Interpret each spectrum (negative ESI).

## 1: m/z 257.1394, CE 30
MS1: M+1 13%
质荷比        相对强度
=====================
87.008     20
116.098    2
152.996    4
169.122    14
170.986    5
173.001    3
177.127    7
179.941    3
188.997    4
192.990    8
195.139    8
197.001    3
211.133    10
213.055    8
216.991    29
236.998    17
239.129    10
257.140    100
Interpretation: Losses from the precursor: CH2O2 to 211.133. It comes off at 10.2 min.

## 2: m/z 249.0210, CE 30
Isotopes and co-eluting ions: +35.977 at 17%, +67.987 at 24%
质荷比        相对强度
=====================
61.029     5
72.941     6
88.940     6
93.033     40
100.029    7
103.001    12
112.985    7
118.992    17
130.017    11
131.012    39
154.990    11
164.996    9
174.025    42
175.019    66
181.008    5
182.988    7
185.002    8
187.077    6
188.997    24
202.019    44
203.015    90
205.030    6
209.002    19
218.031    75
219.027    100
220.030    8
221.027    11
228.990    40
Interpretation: Losses from the precursor: CH2O2 to 203.015, C2H2O3 to 175.019. It comes off at 10.3 min.

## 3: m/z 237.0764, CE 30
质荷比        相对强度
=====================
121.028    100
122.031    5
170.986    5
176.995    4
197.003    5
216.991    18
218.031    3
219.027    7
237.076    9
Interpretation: Formula candidates: C12H13O5- (29% of fragment height). If right, neutral C12H14O5, [M-H]-. It comes off at 10.0 min.

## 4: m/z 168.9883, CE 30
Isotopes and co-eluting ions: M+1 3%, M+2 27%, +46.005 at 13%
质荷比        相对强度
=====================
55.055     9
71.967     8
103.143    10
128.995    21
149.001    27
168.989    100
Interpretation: Reads as inorganic or metal-containing ion. This scan alone may not settle the call. It comes off at 10.4 min.

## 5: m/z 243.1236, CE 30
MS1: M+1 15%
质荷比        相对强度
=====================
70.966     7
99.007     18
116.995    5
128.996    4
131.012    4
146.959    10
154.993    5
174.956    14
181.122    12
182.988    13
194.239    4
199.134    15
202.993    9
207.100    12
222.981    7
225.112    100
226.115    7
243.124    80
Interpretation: Losses from the precursor: H2O to 225.112, 2 H2O to 207.100. Formula candidates: C12H19O5- (33% of fragment height). If right, neutral C12H20O5, [M-H]-. Under C12H19O5-: main product ions: 225.112 C12H17O4-, 207.100 C12H15O3-, 181.122 C11H17O2-. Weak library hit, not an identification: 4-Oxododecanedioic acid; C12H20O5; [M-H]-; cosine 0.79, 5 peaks. It comes off at 10.2 min.

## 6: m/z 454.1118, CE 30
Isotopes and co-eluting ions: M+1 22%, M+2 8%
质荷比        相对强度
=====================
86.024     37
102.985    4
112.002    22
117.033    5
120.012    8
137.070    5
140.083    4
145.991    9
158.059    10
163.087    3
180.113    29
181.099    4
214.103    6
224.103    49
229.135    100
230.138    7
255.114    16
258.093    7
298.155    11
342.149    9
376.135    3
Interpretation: Tentative composition C19H24N3O6S2-. It comes off at 10.4 min.
Fragment ions: 224.103 C12H16O4-•; 214.103 C5H16N3O6-; 180.113 C9H14N3O-; 158.059 C10H8NO-; 145.991 C4H4NO3S-; 137.070 C7H9N2O-; 120.012 C3H6NO2S-; 117.033 C8H5O-; 112.002 C4H2NO3-; 86.024 C3H4NO2-

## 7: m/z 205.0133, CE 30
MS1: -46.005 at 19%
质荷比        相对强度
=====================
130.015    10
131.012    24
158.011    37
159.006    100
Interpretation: Tentative composition C10H5O5-. Another ion of the same compound would help confirm this. It comes off at 10.3 min.

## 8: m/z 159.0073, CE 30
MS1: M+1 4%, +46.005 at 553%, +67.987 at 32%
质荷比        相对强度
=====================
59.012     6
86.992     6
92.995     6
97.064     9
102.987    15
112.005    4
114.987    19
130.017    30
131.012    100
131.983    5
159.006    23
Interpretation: Likely formula C9H4O3 ([M-H]-, ion C9H3O3-). It comes off at 10.1 min.

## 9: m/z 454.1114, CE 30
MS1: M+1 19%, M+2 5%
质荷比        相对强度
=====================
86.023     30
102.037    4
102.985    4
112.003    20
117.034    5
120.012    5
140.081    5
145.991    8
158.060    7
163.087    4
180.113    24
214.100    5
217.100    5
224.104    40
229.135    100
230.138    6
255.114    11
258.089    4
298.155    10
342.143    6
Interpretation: Tentative composition C19H24N3O6S2-. It comes off at 10.1 min.

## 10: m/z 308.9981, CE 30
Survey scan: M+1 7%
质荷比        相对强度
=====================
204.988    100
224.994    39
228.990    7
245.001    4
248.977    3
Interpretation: Likely formula C6H5F7O2 ([M-H+HCOONa]-, ion C7H5F7NaO4-). Another ion of the same compound would help confirm this. It comes off at 10.4 min.
Fragment ions: 224.994 C6H3F5NaO2- (loss of CH2F2O2)

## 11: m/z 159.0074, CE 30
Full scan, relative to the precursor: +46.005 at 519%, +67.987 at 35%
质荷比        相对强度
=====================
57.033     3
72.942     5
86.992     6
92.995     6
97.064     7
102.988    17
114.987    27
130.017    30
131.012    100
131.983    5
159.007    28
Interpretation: Likely formula C9H4O3 ([M-H]-, ion C9H3O3-). It comes off at 10.4 min.

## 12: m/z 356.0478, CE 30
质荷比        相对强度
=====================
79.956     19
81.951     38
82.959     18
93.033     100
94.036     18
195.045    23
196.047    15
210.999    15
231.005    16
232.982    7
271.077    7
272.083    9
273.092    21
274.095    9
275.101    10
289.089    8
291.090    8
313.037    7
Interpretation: Formula candidates: C14H15ClN3O4S- (66% of fragment height). If right, neutral C14H16ClN3O4S, [M-H]-. Under C14H15ClN3O4S-: fragment formulas: 275.101 C14H15N2O4-, 232.982 C12H6ClOS-, 93.033 C6H5O-. It comes off at 10.1 min.

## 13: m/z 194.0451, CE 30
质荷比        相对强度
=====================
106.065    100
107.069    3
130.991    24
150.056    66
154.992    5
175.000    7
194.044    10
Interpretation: Likely formula C9H9NO4 ([M-H]-, ion C9H8NO4-). It comes off at 10.2 min.
Fragment ions: 194.044 C9H8NO4- precursor; 150.056 C8H8NO2- (loss of CO2); 106.065 C7H8N- (loss of C2O4)

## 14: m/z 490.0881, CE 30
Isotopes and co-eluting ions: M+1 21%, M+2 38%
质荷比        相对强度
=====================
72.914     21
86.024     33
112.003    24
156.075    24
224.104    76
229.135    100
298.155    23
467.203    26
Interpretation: No annotation. It comes off at 10.1 min.

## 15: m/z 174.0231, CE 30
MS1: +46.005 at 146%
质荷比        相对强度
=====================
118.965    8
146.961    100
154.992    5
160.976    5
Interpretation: Reads as inorganic or metal-containing ion. It comes off at 10.1 min.

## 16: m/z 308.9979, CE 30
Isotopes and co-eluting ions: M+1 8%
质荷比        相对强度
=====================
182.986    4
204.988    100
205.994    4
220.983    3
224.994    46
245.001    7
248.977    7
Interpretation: Likely formula C6H5F7O2 ([M-H+HCOONa]-, ion C7H5F7NaO4-). Another ion of the same compound would help confirm this. It comes off at 10.1 min.
Fragment ions: 248.977 C7F7O2- (loss of H5NaO2); 224.994 C6H3F5NaO2- (loss of CH2F2O2)

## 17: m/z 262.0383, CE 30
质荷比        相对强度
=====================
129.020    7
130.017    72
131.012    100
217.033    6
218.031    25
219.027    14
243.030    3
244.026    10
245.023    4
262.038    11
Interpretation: Reads as metal adduct ion. It comes off at 10.4 min.

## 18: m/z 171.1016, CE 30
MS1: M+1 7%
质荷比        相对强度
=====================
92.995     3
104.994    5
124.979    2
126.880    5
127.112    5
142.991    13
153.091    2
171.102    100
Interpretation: Losses from the precursor: CO2 to 127.112. It comes off at 10.1 min.

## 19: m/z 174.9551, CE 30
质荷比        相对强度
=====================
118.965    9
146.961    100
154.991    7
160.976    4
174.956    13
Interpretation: Reads as calcium adduct ion (CaC3H3O6-). This scan alone may not settle the call. It comes off at 10.3 min.

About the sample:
Organism: Homo sapiens
Instrument: Agilent 6545 QTOF
Preparation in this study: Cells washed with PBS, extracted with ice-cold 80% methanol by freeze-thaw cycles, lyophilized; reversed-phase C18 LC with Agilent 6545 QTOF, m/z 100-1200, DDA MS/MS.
Genotype: control (empty vector)
Strain: MDA-MB-231
Extract: 80% methanol
Material: breast cancer cells
Sample: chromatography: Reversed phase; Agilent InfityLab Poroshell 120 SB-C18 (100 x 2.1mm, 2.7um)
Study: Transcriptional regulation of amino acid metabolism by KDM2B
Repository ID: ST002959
